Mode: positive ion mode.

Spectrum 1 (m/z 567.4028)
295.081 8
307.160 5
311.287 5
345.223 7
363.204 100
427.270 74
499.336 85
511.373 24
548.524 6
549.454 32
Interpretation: Ion formula C36H55O5+; adduct and structure open. A better scan would help confirm this. Much of the strong signal is not assigned to this ion. Observed at 989 s.

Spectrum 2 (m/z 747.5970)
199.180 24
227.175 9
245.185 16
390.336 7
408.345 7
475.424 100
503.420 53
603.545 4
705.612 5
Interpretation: Ranked ion formulas (unconfirmed): C41H84N2O7P+ (score 0.38, explains 96%). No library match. Observed at 993 s.

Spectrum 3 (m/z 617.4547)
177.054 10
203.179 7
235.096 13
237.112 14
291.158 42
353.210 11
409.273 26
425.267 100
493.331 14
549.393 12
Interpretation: Mass differences fit C5H8 to 549.393. Ranked ion formulas (unconfirmed): C41H61O4+ (score 0.87, explains 100%). Top candidate: [M+H]+ of C41H60O4. Assuming C41H61O4+: assigned ions: 549.393 C36H53O4+, 493.331 C32H45O4+, 425.267 C27H37O4+, 409.273 C27H37O3+, 353.210 C23H29O3+, 291.158 C17H23O4+, 237.112 C13H17O4+, 235.096 C13H15O4+, 203.179 C15H23+, 177.054 C10H9O3+. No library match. Observed at 997 s.

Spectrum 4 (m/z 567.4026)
109.101 23 C8H13+
165.091 27 C10H13O2+
223.096 58 C12H15O4+
239.091 100 C12H15O5+
289.142 20 C17H21O4+
295.153 87 C16H23O5+
307.154 34 C17H23O5+
345.205 40 C21H29O4+
363.215 52 C21H31O5+
567.397 19 precursor
Interpretation: Tentatively Furoadhyperforin B, CCC(C)C(=O)C12C(=O)C3=C(OC(C(C)(C)O)C3)C(CC=C(C)C)(CC(CC=C(C)C)C1(C)CCC=C(C)C)C2=O or a related isomer (C36H54O5, [M+H]+). Likely class: Prenol lipids. Observed at 999 s.

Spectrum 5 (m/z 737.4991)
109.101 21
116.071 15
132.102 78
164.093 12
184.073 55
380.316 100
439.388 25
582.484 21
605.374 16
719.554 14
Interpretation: By mass alone: 132.102 C6H14NO2+, 116.071 C5H10NO2+, 109.101 C8H13+. No confident formula. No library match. Observed at 991 s.

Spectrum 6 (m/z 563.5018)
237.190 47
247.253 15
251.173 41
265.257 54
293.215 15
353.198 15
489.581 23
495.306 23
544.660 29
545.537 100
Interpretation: Ion formula C36H67O4+; adduct and structure open. A better scan would help confirm this. Observed at 989 s.

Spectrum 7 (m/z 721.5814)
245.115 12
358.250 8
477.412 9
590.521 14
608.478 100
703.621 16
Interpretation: Ranked ion formulas (unconfirmed): C39H82N2O7P+ (score 0.09, explains 68%). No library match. Observed at 999 s.

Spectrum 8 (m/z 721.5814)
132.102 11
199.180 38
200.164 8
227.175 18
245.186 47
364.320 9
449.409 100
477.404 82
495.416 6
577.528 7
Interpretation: By mass alone: 132.102 C6H14NO2+. Ranked ion formulas (unconfirmed): C39H82N2O7P+ (score 0.22, explains 97%). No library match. Observed at 998 s.

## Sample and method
Source given for the study: soil microbial community
MS platform: LTQ Orbitrap Velos Pro
Sample: method: LC-MS/MS positive mode, reversed-phase lipidomics; material: arid grassland soil; treatment: rewetting with water to 19% gravimetric water; time: 180 min after wet-up
Study: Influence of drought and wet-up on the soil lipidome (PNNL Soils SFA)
